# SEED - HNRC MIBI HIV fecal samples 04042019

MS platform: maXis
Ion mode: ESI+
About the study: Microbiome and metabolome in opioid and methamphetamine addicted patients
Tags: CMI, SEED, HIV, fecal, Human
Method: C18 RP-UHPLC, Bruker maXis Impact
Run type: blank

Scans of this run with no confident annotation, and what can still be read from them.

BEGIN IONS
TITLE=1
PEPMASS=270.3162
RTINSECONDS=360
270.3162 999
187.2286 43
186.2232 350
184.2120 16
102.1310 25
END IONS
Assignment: Best ion formula, uncertain: C18H40N+. This scan alone may not settle the call.

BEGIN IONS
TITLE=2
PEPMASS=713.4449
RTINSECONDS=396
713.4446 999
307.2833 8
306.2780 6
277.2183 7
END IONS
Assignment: Ion formula C36H66NaO12+; adduct and structure open. Another ion of the same compound would help confirm this.

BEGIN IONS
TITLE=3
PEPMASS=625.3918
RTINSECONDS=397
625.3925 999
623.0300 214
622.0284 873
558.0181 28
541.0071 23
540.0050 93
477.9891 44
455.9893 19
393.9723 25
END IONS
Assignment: Ion formula C32H58NaO10+; adduct and structure open. Another ion of the same compound would help confirm this. Some main peaks are unassigned, so the spectrum may be mixed.

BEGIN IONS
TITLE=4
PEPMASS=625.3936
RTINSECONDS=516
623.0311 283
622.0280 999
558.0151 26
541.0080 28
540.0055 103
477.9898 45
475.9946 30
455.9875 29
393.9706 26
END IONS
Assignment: Best ion formula, uncertain: C34H57O10+. This spectrum alone may not be enough to confirm it. Some main peaks are unassigned, so the spectrum may be mixed.

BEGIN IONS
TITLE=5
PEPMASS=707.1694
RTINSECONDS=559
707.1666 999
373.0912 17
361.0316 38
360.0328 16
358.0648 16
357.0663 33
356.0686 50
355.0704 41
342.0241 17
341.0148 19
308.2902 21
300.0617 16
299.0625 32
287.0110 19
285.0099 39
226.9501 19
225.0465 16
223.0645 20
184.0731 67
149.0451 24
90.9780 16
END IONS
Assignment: Reads as siloxane background ion. This scan alone may not settle the call.

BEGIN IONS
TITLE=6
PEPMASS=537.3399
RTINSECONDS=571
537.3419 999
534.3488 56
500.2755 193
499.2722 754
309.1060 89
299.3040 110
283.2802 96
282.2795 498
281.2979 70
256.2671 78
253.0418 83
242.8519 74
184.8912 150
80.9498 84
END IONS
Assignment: Ion formula C28H50NaO8+; adduct and structure open. Another ion of the same compound would help confirm this. Some main peaks are unassigned, so the spectrum may be mixed.

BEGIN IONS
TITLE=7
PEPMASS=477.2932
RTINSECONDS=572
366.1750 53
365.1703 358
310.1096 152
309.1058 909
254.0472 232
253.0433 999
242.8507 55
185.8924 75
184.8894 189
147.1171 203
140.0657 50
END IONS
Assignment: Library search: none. Candidate ion formulas, none certain: C30H41N2OS+ 0.09.

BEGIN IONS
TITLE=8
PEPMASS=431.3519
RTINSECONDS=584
207.1031 176 C12H15O3+
193.0889 146
191.1088 135
189.0891 146
185.0992 202
184.8892 240
179.0675 160
177.0914 135 C11H13O2+
167.0708 999 C9H11O3+
166.0613 123
165.0904 233 C10H13O2+
151.0764 564 C9H11O2+
149.0598 149 C9H9O2+
95.0858 173 C7H11+
80.9493 212
END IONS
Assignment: Best ion formula, uncertain: C28H47O3+. This spectrum alone may not be enough to confirm it.

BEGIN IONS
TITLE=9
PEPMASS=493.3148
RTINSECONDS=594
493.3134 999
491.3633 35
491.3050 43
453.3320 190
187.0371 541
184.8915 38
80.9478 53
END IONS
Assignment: [M+Na]+ of C26H46O7; best candidate, uncertain: CC(C)(C)CC(C)(C)c1ccc(OCCOCCOCCOCCOCCOCCO)cc1. Another ion of the same compound would help confirm this.

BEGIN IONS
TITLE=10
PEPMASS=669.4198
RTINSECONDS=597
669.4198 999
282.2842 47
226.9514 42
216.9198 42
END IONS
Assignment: Ion formula C34H62NaO11+; adduct and structure open. Another ion of the same compound would help confirm this.

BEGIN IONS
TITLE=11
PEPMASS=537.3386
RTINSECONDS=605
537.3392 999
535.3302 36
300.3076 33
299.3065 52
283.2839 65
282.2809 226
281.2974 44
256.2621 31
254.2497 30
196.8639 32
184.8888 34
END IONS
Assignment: Best ion formula, uncertain: C28H50NaO8+. Another ion of the same compound would help confirm this.

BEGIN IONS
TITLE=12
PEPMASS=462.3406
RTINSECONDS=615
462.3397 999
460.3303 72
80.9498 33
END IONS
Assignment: Best ion formula, uncertain: C24H48NO7+. Another ion of the same compound would help confirm this.

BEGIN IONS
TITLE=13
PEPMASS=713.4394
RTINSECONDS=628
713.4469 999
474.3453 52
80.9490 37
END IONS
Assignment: Best ion formula, uncertain: C36H66NaO12+. Another ion of the same compound would help confirm this.

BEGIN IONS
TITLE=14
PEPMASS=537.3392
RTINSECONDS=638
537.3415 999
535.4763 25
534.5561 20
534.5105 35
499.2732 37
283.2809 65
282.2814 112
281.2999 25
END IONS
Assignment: Best ion formula, uncertain: C28H50NaO8+. Another ion of the same compound would help confirm this.

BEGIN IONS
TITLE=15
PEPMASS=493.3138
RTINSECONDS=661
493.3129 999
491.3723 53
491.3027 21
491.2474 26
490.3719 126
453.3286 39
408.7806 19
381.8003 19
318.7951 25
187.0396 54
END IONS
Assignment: Ion formula C26H46NaO7+; adduct and structure open. Another ion of the same compound would help confirm this.

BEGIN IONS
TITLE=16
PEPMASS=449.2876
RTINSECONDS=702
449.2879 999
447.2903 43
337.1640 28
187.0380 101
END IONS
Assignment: Ion formula C24H42NaO6+; adduct and structure open. Another ion of the same compound would help confirm this.

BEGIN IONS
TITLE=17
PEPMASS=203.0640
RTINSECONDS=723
203.0649 999 precursor
188.0399 255
170.0861 76
169.0790 78
164.0417 79
163.0324 135 C8H7N2S+ (C3H4 lost)
159.0919 52 C10H11N2+ (CS lost)
END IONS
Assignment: Ion C11H11N2S+, likely [M+H]+ of C11H10N2S; structure open.
Structure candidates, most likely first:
- 1,6-dimethyl-[1,3]thiazolo[3,2-a]benzimidazole, Cc1ccc2c(c1)nc1scc(C)n12 as [M+H]+, p=0.27
- 1,4-dimethyl-[1,3]thiazolo[3,2-a]benzimidazol-4-ium, Cc1csc2n1c1ccccc1[n+]2C as [M]+, p=0.15
- Cc1ccc2nc3scc(C)n3c2c1 as [M+H]+ (in silico), p=0.10
- other, p=0.48

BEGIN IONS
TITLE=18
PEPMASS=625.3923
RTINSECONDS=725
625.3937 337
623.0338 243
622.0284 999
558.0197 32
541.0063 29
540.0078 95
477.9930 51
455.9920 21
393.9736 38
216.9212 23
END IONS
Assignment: Ion formula C32H58NaO10+; adduct and structure open. Another ion of the same compound would help confirm this. Some main peaks are unassigned, so the spectrum may be mixed.

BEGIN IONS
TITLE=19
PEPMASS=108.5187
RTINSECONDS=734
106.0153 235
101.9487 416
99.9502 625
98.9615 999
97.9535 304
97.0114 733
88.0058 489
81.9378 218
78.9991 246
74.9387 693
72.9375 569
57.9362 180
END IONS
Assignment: Reads as inorganic or metal-containing ion.

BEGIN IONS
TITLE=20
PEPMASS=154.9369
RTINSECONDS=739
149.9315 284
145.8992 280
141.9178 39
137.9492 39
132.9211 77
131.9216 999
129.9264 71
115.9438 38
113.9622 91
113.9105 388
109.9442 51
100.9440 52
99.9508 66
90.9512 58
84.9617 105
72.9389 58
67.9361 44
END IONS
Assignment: Reads as inorganic or metal-containing ion.
